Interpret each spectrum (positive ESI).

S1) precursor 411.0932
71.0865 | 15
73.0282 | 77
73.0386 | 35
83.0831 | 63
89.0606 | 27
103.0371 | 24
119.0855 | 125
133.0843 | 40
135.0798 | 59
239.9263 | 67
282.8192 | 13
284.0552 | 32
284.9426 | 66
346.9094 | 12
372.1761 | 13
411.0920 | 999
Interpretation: Fragments with one fitting formula: 119.0855 C9H11+, 73.0282 C3H5O2+. Formula: undetermined. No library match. Retention time: 255 s.

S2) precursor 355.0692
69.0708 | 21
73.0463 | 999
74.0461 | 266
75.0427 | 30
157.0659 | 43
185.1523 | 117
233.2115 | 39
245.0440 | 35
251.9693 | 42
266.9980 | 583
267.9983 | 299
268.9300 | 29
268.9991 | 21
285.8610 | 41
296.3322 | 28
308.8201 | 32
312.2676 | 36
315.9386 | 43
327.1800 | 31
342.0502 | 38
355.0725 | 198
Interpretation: Reads as siloxane background ion. (p = 0.95). Retention time: 255 s.

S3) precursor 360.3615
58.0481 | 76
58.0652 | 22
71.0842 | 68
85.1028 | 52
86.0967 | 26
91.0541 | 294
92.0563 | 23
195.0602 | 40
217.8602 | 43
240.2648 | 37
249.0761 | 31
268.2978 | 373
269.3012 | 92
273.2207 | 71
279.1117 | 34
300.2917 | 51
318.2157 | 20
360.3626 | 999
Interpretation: The ion is C25H46N+. This scan alone may not settle the call. Retention time: 290 s.

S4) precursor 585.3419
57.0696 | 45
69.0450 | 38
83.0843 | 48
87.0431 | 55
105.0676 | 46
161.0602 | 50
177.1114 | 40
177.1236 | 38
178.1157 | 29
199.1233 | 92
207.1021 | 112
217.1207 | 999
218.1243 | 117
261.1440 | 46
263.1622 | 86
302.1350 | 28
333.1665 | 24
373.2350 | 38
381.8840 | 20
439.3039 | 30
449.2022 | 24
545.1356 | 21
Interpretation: The ion is C34H49O8+. Another ion of the same compound would help confirm this. Retention time: 326 s.

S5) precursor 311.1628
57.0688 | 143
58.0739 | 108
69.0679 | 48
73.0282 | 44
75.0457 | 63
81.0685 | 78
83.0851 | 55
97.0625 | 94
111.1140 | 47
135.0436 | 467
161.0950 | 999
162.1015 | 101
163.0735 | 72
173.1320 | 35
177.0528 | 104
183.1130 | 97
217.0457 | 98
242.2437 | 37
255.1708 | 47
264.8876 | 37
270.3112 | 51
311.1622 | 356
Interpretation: The ion is C20H23O3+. This scan alone may not settle the call. Retention time: 386 s.

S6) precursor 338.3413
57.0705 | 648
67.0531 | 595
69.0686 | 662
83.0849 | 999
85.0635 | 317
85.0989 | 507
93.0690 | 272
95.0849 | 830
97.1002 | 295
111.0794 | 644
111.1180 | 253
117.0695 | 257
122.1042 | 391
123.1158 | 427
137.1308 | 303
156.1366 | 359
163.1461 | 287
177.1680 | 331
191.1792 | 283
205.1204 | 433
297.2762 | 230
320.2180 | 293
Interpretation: The ion is C22H44NO+. Retention time: 451 s.

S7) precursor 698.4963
57.0706 | 33
85.1015 | 34
97.1016 | 33
119.0849 | 999 (C9H11+)
120.0885 | 128
129.0575 | 30
133.0648 | 20
135.0801 | 43 (C9H11O+)
201.1215 | 28
280.1237 | 30
283.2590 | 41
371.1024 | 20
413.3251 | 64 (C24H45O5+)
414.3286 | 29
547.3979 | 77 (C33H55O6+ (loss of C9H13NO))
548.3950 | 20
680.9479 | 23
681.4701 | 277 (C42H65O7+ (loss of NH3))
682.4736 | 122
683.4823 | 78
Interpretation: C42H68NO7+; most likely C42H64O7 as [M+NH4]+. No structure assigned. (p = 0.70). Retention time: 634 s.
Structure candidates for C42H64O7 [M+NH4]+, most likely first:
- 33% CCCCCCCCCCCCCCCCCC(=O)OCC(O)C1OC(c2ccc(C)c(C)c2)OC2COC(c3ccc(C)c(C)c3)OC21
- 67% not listed

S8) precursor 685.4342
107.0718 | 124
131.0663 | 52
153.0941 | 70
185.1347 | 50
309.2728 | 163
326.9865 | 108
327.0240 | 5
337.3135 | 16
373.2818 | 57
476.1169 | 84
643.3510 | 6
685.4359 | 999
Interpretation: The ion is C42H63NaO4P+. Another ion of the same compound would help confirm this. Retention time: 721 s.

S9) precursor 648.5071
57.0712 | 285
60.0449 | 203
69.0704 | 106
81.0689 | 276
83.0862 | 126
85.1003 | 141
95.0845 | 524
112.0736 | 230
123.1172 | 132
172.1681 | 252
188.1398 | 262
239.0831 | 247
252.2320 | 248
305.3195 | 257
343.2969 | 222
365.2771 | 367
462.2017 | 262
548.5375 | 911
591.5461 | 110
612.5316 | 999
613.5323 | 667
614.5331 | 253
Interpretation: Mass differences fit HCl to 612.5316. Fragments with one fitting formula: 123.1172 C9H15+, 85.1003 C6H13+, 83.0862 C6H11+, 69.0704 C5H9+, 60.0449 C2H6NO+. Formula: undetermined. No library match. Retention time: 747 s.

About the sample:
Mass spectrometer: 6545 Q-TOF LC/MS
Sample: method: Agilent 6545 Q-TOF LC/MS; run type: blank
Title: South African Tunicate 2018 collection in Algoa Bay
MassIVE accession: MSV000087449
